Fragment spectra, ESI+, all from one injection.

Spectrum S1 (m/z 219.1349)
86.096 <30> (C5H12N+); 94.042 <6>; 120.087 <6>; 132.103 <48> (C6H14NO2+ (C3H5NO2 lost)); 137.083 <7> (C5H13O4+ (C4H6N2 lost)); 152.962 <7>; 157.025 <6>; 173.088 <9>; 173.131 <24> (C8H17N2O2+ (CH2O2 lost)); 175.086 <14>; 189.112 <12>; 201.121 <6>; 209.037 <8>; 219.136 <100> (C9H19N2O4+ (precursor))
ID: Tentatively Serylleucine, CC(C)CC(NC(=O)C(N)CO)C(=O)O or a related isomer (C9H18N2O4, [M+H]+). Eluted at 81 s.
Ranked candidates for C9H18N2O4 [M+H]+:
- Serylleucine, CC(C)CC(NC(=O)C(N)CO)C(=O)O 0.43
- Ser-Ile, CCC(C)C(NC(=O)C(N)CO)C(=O)O 0.13
- CC(C)CC(NC(=O)C(O)CN)C(=O)O 0.04
- something else 0.40

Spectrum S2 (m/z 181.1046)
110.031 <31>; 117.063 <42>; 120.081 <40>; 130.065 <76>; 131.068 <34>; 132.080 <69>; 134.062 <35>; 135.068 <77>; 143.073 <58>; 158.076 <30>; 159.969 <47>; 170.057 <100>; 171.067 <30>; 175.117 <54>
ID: No formula scored well. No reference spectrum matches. Eluted at 82 s.

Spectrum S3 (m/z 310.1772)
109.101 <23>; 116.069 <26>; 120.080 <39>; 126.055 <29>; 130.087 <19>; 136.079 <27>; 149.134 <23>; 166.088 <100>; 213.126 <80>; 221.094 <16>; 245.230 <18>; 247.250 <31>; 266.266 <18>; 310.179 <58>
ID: Low-mass fragments fit 149.134 C11H17+. Candidate ion formulas, none certain: C15H24N3O4+, score 0.09. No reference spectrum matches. Eluted at 74 s.

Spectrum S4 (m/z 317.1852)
102.055 <49> (C4H8NO2+); 155.084 <27>; 157.133 <45> (C8H17N2O+); 171.114 <29> (C8H15N2O2+); 189.124 <44> (C8H17N2O3+); 201.086 <59> (C8H13N2O4+); 201.124 <41> (C9H17N2O3+); 217.121 <100> (C9H17N2O4+); 219.098 <25> (C8H15N2O5+ (C5H10N2 lost)); 229.125 <27>; 299.160 <62>; 300.158 <25> (C13H22N3O5+ (NH3 lost)); 315.172 <53>; 317.186 <55> (C13H25N4O5+ (precursor))
ID: Tentative composition C13H25N4O5+. A better scan would help confirm this. Eluted at 73 s.

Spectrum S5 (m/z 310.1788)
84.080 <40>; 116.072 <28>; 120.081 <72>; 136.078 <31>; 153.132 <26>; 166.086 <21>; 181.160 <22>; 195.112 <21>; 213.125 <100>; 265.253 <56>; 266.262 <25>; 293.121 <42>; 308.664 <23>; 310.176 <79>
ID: Low-mass fragments fit 116.072 C5H10NO2+, 84.080 C5H10N+. Possible markers: 84.080 (lysine or pipecolate immonium). No formula scored well. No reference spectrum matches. Eluted at 75 s.

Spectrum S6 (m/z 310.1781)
83.084 <17>; 98.060 <13> (C5H8NO+); 147.113 <20> (C6H15N2O2+); 153.131 <15>; 157.072 <14>; 167.118 <17> (C9H15N2O+); 193.095 <19>; 213.124 <95> (C10H17N2O3+ (C5H7NO lost)); 245.227 <15>; 247.240 <18>; 251.141 <18> (C13H19N2O3+ (C2H5NO lost)); 263.238 <13>; 265.256 <13>; 310.175 <100> (C15H24N3O4+ (precursor))
ID: Ion C15H24N3O4+, likely [M+H]+ of C15H23N3O4; structure open. A better scan would help confirm this. Eluted at 83 s.
Ranked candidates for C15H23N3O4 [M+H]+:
- Pro-Pro-Pro, O=C(O)C1CCCN1C(=O)C1CCCN1C(=O)C1CCCN1 0.13
- CC(O)C1C(=O)N2CCCC2C(=O)N2CCCC2C(=O)N1C (in silico) 0.03
- something else 0.84

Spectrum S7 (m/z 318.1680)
86.095 <29> (C5H12N+); 118.087 <55> (C5H12NO2+); 130.050 <44> (C5H8NO3+); 147.077 <28> (C5H11N2O3+); 173.129 <39> (C8H17N2O2+); 189.126 <29> (C8H17N2O3+); 200.104 <29> (C8H14N3O3+); 201.088 <100> (C8H13N2O4+); 201.126 <44> (C9H17N2O3+); 228.132 <25>; 229.119 <36> (C10H17N2O4+ (C3H7NO2 lost)); 299.167 <21>; 316.185 <52>; 318.166 <94> (C13H24N3O6+ (precursor))
ID: Ion C13H24N3O6+, likely [M+H]+ of C13H23N3O6; structure open. A better scan would help confirm this. Eluted at 84 s.

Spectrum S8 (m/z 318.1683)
130.058 <28>; 147.079 <69>; 171.116 <34>; 173.093 <52> (C7H13N2O3+); 183.077 <41> (C8H11N2O3+); 200.106 <28>; 201.088 <89> (C8H13N2O4+); 201.121 <25>; 217.118 <25> (C9H17N2O4+); 229.120 <100> (C10H17N2O4+ (C3H7NO2 lost)); 299.168 <53>; 300.158 <31> (C13H22N3O5+ (H2O lost)); 316.186 <49>; 318.165 <91> (C13H24N3O6+ (precursor))
ID: Ion C13H24N3O6+, likely [M+H]+ of C13H23N3O6; structure open. A better scan would help confirm this. Eluted at 80 s.

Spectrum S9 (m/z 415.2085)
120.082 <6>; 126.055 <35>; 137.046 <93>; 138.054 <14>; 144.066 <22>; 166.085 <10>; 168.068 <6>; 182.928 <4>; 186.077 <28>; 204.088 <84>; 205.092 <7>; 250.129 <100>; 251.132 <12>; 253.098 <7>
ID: Candidate ion formulas, none certain: C19H31N2O8+, score 0.11. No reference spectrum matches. Eluted at 78 s.

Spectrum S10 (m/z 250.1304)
84.081 <3>; 86.096 <7> (C5H12N+); 96.047 <6>; 126.056 <38> (C6H8NO2+); 127.042 <3>; 136.060 <4>; 137.046 <51> (C4H9O5+); 138.057 <13> (C7H8NO2+); 144.067 <26> (C6H10NO3+); 168.067 <7> (C8H10NO3+ (C2H10O3 lost)); 186.078 <28> (C8H12NO4+ (C2H8O2 lost)); 204.089 <100> (C8H14NO5+ (C2H6O lost)); 205.090 <3>; 250.133 <9>
ID: [M+H]+ of C10H19NO6; best candidate, uncertain: CCOC1OC(CO)C(O)C(O)C1NC(C)=O. Class: Organooxygen compounds. Eluted at 80 s.
Ranked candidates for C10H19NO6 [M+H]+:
- CCOC1OC(CO)C(O)C(O)C1NC(C)=O 0.60
- something else 0.40

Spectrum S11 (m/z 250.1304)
84.044 <11> (C4H6NO+); 97.027 <4> (C5H5O2+); 98.060 <6> (C5H8NO+); 126.055 <59> (C6H8NO2+); 137.047 <63>; 138.057 <19> (C7H8NO2+); 144.067 <31> (C6H10NO3+); 145.068 <6>; 168.066 <5> (C8H10NO3+ (C2H10O3 lost)); 186.076 <37> (C8H12NO4+ (C2H8O2 lost)); 187.078 <6>; 204.088 <100> (C8H14NO5+ (C2H6O lost)); 205.091 <5>; 250.129 <19> (C10H20NO6+ (precursor))
ID: [M+H]+ of C10H19NO6; best candidate, uncertain: CCOC1OC(CO)C(O)C(O)C1NC(C)=O. Class: Organooxygen compounds. Eluted at 81 s.
Ranked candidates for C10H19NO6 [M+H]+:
- CCOC1OC(CO)C(O)C(O)C1NC(C)=O 0.60
- something else 0.40

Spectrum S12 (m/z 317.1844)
118.087 <34> (C5H12NO2+); 147.079 <50> (C5H11N2O3+); 166.088 <53> (C9H12NO2+); 171.115 <30> (C8H15N2O2+); 173.093 <49> (C7H13N2O3+); 189.125 <38> (C8H17N2O3+); 200.099 <34>; 201.088 <100> (C8H13N2O4+); 201.124 <35> (C9H17N2O3+); 217.118 <92> (C9H17N2O4+); 229.115 <52>; 299.165 <64>; 315.184 <48>; 317.185 <35> (C13H25N4O5+ (precursor))
ID: Tentative composition C13H25N4O5+. A better scan would help confirm this. Eluted at 74 s.

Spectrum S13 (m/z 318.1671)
118.088 <37> (C5H12NO2+); 147.075 <46>; 171.114 <28> (C8H15N2O2+); 173.095 <72>; 173.130 <38> (C8H17N2O2+); 189.121 <52>; 201.084 <100>; 217.122 <35>; 229.121 <66> (C10H17N2O4+ (C3H7NO2 lost)); 299.157 <33>; 299.180 <28>; 300.156 <51> (C13H22N3O5+ (H2O lost)); 316.185 <47>; 318.167 <88> (C13H24N3O6+ (precursor))
ID: Ion C13H24N3O6+, likely [M+H]+ of C13H23N3O6; structure open. A better scan would help confirm this. Eluted at 81 s.

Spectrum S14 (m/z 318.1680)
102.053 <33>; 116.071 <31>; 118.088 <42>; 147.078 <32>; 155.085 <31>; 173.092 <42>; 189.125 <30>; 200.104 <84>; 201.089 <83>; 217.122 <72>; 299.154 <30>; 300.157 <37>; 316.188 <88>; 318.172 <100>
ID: Mass differences fit H2O to 300.157, C5H7NO3 to 189.125. Low-mass fragments fit 118.088 C5H12NO2+, 116.071 C5H10NO2+. No formula scored well. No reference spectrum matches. Eluted at 75 s.

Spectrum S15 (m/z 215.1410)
86.097 <4> (C5H12N+); 114.051 <4>; 116.072 <43> (C5H10NO2+ (C5H9NO lost)); 118.088 <9> (C5H12NO2+ (C5H7NO lost)); 129.098 <10>; 156.080 <6>; 171.158 <5>; 198.063 <6>; 198.082 <11>; 198.114 <57> (C10H16NO3+ (NH3 lost)); 199.079 <6>; 199.116 <12>; 204.139 <4>; 215.143 <100> (C10H19N2O3+ (precursor))
ID: Ion C10H19N2O3+, likely [M+H]+ of C10H18N2O3; structure open. Class: Carboxylic acids and derivatives. A better scan would help confirm this. Eluted at 76 s.

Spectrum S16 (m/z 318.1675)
86.097 <41> (C5H12N+); 118.086 <54> (C5H12NO2+); 130.050 <51> (C5H8NO3+); 143.117 <32>; 147.078 <100> (C5H11N2O3+); 200.104 <51> (C8H14N3O3+); 201.089 <41> (C8H13N2O4+); 217.119 <32> (C9H17N2O4+); 219.100 <34> (C8H15N2O5+ (C5H9NO lost)); 229.119 <61> (C10H17N2O4+ (C3H7NO2 lost)); 299.172 <60>; 301.173 <33>; 316.187 <56>; 318.171 <63> (C13H24N3O6+ (precursor))
ID: Tentative composition C13H24N3O6+. A better scan would help confirm this. Eluted at 76 s.
Ranked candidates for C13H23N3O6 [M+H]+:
- Val-Glu-Ala, CC(NC(=O)C(CCC(=O)O)NC(=O)C(N)C(C)C)C(=O)O 0.12
- something else 0.88

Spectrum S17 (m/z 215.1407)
86.095 <15> (C5H12N+); 116.069 <21>; 134.071 <6>; 157.090 <6>; 169.008 <6>; 169.060 <9>; 170.941 <7>; 193.084 <6>; 194.129 <6>; 198.082 <15>; 198.114 <100> (C10H16NO3+ (NH3 lost)); 199.115 <23>; 206.026 <8>; 215.140 <100> (C10H19N2O3+ (precursor))
ID: Tentative composition C10H19N2O3+. Eluted at 78 s.

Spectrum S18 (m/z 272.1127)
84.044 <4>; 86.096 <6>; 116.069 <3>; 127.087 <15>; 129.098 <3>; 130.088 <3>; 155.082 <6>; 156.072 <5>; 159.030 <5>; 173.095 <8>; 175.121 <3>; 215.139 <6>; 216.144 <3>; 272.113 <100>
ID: Tentative composition C10H19NNaO6+. This ion alone may not settle the call. Eluted at 86 s.

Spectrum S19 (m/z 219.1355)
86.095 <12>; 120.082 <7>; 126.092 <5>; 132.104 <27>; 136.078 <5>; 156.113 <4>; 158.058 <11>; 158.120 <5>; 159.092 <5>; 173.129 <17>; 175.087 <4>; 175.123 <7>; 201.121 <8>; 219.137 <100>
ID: Ion C9H19N2O4+, likely [M+H]+ of C9H18N2O4; structure open. Eluted at 79 s.

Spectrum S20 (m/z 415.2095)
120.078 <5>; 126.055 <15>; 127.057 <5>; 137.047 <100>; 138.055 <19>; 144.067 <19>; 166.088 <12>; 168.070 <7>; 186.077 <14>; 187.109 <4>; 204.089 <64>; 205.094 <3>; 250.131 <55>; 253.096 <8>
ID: Candidate ion formulas, none certain: C19H31N2O8+, score 0.11. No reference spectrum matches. Eluted at 76 s.

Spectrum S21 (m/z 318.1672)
84.043 <54> (C4H6NO+); 118.086 <38> (C5H12NO2+); 147.076 <27> (C5H11N2O3+); 147.113 <30> (C6H15N2O2+); 173.094 <59> (C7H13N2O3+); 173.133 <82>; 200.105 <57> (C8H14N3O3+); 201.087 <82> (C8H13N2O4+); 201.124 <91> (C9H17N2O3+); 217.121 <37> (C9H17N2O4+); 229.129 <52>; 300.158 <30> (C13H22N3O5+ (H2O lost)); 316.188 <38>; 318.164 <100> (C13H24N3O6+ (precursor))
ID: Tentative composition C13H24N3O6+. Eluted at 83 s.

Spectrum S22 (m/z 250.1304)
96.043 <5> (C5H6NO+); 126.055 <51> (C6H8NO2+); 136.063 <7> (C4H10NO4+); 137.046 <49> (C4H9O5+); 138.056 <15> (C7H8NO2+); 144.067 <14> (C6H10NO3+); 168.068 <7> (C8H10NO3+ (C2H10O3 lost)); 175.123 <4>; 186.077 <38> (C8H12NO4+ (C2H8O2 lost)); 187.084 <4>; 204.088 <100> (C8H14NO5+ (C2H6O lost)); 205.092 <8>; 235.120 <4>; 250.131 <13> (C10H20NO6+ (precursor))
ID: [M+H]+ of C10H19NO6; best candidate, uncertain: CCOC1OC(CO)C(O)C(O)C1NC(C)=O. Class: Organooxygen compounds. Eluted at 79 s.
Ranked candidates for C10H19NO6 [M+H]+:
- CCOC1OC(CO)C(O)C(O)C1NC(C)=O 0.60
- something else 0.40

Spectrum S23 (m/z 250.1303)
84.044 <6> (C4H6NO+); 86.094 <2>; 126.056 <49> (C6H8NO2+); 127.059 <7>; 137.047 <37> (C4H9O5+); 138.055 <13> (C7H8NO2+); 144.066 <26> (C6H10NO3+); 145.071 <3>; 168.066 <9> (C8H10NO3+ (C2H10O3 lost)); 186.078 <38> (C8H12NO4+ (C2H8O2 lost)); 187.084 <4>; 204.088 <100> (C8H14NO5+ (C2H6O lost)); 205.090 <5>; 250.129 <21> (C10H20NO6+ (precursor))
ID: [M+H]+ of C10H19NO6; best candidate, uncertain: CCOC1OC(CO)C(O)C(O)C1NC(C)=O. Eluted at 83 s.
Ranked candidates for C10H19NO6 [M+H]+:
- CCOC1OC(CO)C(O)C(O)C1NC(C)=O 0.61
- something else 0.39

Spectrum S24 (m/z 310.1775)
95.085 <13> (C7H11+); 97.066 <15> (C6H9O+); 97.102 <13> (C7H13+); 121.099 <20> (C4H13N2O2+); 135.117 <14> (C10H15+); 136.071 <15> (C3H10N3O3+); 195.116 <24>; 213.125 <100> (C10H17N2O3+ (C5H7NO lost)); 213.170 <12>; 214.127 <13>; 257.039 <14>; 263.233 <25>; 265.247 <21>; 310.178 <82> (C15H24N3O4+ (precursor))
ID: Ion C15H24N3O4+, likely [M+H]+ of C15H23N3O4; structure open. A better scan would help confirm this. Eluted at 84 s.
Ranked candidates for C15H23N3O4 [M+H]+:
- Pro-Pro-Pro, O=C(O)C1CCCN1C(=O)C1CCCN1C(=O)C1CCCN1 0.15
- CC(O)C1C(=O)N2CCCC2C(=O)N2CCCC2C(=O)N1C (in silico) 0.04
- something else 0.81

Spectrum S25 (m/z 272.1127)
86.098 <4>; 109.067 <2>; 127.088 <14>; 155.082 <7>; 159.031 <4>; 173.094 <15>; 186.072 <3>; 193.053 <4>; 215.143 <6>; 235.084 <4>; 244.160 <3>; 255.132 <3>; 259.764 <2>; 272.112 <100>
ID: Tentative composition C10H19NNaO6+. This ion alone may not settle the call. Eluted at 85 s.

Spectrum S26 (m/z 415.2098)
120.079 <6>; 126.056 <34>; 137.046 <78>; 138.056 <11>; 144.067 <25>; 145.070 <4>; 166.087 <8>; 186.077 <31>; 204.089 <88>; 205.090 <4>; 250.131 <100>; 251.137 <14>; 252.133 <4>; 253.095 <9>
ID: No formula scored well. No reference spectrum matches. Eluted at 77 s.

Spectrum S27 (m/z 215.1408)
86.096 <17> (C5H12N+); 116.070 <14> (C5H10NO2+ (C5H9NO lost)); 129.091 <7> (C7H13O2+ (C3H6N2O lost)); 131.952 <7>; 142.960 <8>; 152.070 <6> (C8H10NO2+ (C2H9NO lost)); 172.013 <6>; 198.047 <6>; 198.076 <20>; 198.113 <86> (C10H16NO3+ (NH3 lost)); 199.119 <10>; 204.054 <9>; 213.164 <7>; 215.141 <100> (C10H19N2O3+ (precursor))
ID: Ion C10H19N2O3+, likely [M+H]+ of C10H18N2O3; structure open. Class: Carboxylic acids and derivatives. A better scan would help confirm this. Eluted at 77 s.

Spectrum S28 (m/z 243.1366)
86.095 <38>; 120.079 <50>; 129.067 <23> (C5H9N2O2+); 130.087 <29> (C6H12NO2+); 132.104 <36> (C6H14NO2+); 143.120 <25> (C7H15N2O+); 156.065 <21> (C7H10NO3+ (C4H9NO lost)); 166.086 <100> (C9H12NO2+ (C2H7NO2 lost)); 175.117 <21>; 186.108 <20>; 195.134 <23>; 196.150 <23>; 197.130 <54> (C10H17N2O2+ (CH2O2 lost)); 243.134 <75> (C11H19N2O4+ (precursor))
ID: Tentative composition C11H19N2O4+. A better scan would help confirm this. Eluted at 79 s.
Ranked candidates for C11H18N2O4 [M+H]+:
- Pyroglutamylleucine, CC(C)CC(NC(=O)C1CCC(=O)N1)C(=O)O 0.09
- PyroglutamylIsoleucine, CCC(C)C(NC(=O)C1CCC(=O)N1)C(=O)O 0.03
- something else 0.88

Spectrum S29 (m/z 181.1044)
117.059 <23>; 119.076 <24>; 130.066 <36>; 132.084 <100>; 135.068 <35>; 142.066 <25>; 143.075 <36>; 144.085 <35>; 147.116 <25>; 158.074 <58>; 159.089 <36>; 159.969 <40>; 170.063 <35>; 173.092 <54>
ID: Mass differences fit H2S to 147.116. No formula scored well. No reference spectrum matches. Eluted at 77 s.

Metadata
Sample origin: Mus musculus
MS platform: maXis
Preparation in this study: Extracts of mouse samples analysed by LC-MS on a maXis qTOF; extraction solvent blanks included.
Sample: genotype: Rag1 knockout; model: MUP-uPA
Title: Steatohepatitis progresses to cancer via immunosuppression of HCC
